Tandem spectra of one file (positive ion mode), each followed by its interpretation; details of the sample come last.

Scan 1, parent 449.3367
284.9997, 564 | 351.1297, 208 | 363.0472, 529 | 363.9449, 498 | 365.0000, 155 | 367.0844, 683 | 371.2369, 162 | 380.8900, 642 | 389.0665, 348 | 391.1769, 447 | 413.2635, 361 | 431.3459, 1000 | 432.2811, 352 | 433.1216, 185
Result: Tentative composition C26H45N2O4+. This scan alone may not settle the call. Some main peaks are unassigned, so the spectrum may be mixed. Elutes at 1948 s.

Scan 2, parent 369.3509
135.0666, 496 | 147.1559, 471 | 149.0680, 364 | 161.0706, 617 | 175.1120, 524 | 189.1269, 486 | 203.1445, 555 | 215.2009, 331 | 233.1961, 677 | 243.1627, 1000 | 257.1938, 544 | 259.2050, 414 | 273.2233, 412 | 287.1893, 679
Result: The ion is C27H45+. This scan alone may not settle the call. Some main peaks are unassigned, so the spectrum may be mixed. Elutes at 1915 s.

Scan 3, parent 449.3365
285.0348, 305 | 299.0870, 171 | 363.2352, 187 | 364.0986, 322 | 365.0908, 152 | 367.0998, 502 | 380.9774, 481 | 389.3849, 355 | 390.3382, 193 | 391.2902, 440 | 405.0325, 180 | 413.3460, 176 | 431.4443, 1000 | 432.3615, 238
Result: Tentative composition C26H45N2O4+. This scan alone may not settle the call. Some main peaks are unassigned, so the spectrum may be mixed. Elutes at 1899 s.

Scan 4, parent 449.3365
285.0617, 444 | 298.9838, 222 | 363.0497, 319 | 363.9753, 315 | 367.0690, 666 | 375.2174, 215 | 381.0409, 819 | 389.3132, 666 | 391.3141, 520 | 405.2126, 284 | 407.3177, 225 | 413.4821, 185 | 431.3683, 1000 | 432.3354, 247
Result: Tentative composition C26H45N2O4+. This scan alone may not settle the call. Some main peaks are unassigned, so the spectrum may be mixed. Elutes at 1815 s.

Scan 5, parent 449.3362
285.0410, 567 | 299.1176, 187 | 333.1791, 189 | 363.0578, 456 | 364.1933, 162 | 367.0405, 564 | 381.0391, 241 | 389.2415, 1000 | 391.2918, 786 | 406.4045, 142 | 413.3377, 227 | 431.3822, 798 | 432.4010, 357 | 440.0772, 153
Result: Tentative composition C26H45N2O4+. This scan alone may not settle the call. Some main peaks are unassigned, so the spectrum may be mixed. Elutes at 1842 s.

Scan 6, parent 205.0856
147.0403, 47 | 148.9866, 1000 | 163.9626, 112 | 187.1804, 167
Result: Tentative composition C12H13O3+. This scan alone may not settle the call. Some main peaks are unassigned, so the spectrum may be mixed. Elutes at 1855 s.

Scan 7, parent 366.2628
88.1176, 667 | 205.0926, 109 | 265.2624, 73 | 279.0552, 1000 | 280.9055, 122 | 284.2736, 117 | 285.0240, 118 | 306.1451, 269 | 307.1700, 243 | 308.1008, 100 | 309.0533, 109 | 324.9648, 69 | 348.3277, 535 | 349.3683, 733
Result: The ion is C21H36NO4+. This scan alone may not settle the call. Some main peaks are unassigned, so the spectrum may be mixed. Elutes at 1839 s.

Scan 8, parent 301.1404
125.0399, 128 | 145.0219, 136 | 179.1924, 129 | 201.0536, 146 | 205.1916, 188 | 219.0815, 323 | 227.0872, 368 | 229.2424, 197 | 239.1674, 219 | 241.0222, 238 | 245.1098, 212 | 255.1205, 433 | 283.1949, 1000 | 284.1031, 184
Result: Tentative composition C16H22NaO4+. This scan alone may not settle the call. Some main peaks are unassigned, so the spectrum may be mixed. Elutes at 1917 s.

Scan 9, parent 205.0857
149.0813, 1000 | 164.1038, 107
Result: Tentative composition C12H13O3+. This scan alone may not settle the call. Some main peaks are unassigned, so the spectrum may be mixed. Elutes at 1942 s.

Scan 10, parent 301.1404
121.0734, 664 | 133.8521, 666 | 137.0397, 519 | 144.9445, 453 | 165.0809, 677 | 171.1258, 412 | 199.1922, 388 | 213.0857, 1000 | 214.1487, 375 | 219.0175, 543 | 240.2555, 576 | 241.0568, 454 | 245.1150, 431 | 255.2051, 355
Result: Tentative composition C16H22NaO4+. This scan alone may not settle the call. Elutes at 1831 s.

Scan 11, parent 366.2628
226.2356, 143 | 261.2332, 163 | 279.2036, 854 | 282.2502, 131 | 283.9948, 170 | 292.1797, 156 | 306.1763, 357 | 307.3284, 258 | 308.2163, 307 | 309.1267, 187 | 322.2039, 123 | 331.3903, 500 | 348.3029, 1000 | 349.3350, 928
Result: Tentative composition C21H36NO4+. This scan alone may not settle the call. Some main peaks are unassigned, so the spectrum may be mixed. Elutes at 1916 s.

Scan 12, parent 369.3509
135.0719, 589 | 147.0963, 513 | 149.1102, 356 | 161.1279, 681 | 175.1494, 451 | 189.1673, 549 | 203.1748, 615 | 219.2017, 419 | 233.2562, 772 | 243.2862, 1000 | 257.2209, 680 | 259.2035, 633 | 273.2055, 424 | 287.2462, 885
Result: The ion is C27H45+. This scan alone may not settle the call. Some main peaks are unassigned, so the spectrum may be mixed. Elutes at 1944 s.

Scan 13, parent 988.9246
603.5657, 570 | 689.6774, 1000 C46H89O3+ | 971.9425, 107 | 988.9297, 53 precursor
Result: Tentative composition C63H122NO6+. Elutes at 1847 s.

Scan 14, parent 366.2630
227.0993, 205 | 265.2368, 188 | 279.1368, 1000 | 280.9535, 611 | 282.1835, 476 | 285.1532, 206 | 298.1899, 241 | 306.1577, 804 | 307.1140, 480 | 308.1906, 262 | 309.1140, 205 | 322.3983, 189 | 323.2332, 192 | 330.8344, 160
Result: Tentative composition C21H36NO4+. This scan alone may not settle the call. Some main peaks are unassigned, so the spectrum may be mixed. Elutes at 1945 s.

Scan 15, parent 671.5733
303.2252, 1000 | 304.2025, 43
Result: The ion is C45H76NaO2+. This scan alone may not settle the call. Some main peaks are unassigned, so the spectrum may be mixed. Elutes at 1821 s.

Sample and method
Source: Homo sapiens
Mass spectrometer: LTQ Velos ETD
Preparation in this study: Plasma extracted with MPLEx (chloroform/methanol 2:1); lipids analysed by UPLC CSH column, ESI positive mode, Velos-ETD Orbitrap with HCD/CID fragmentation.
Method: LC-MS/MS lipidomics, positive mode
Material: blood plasma
Clinical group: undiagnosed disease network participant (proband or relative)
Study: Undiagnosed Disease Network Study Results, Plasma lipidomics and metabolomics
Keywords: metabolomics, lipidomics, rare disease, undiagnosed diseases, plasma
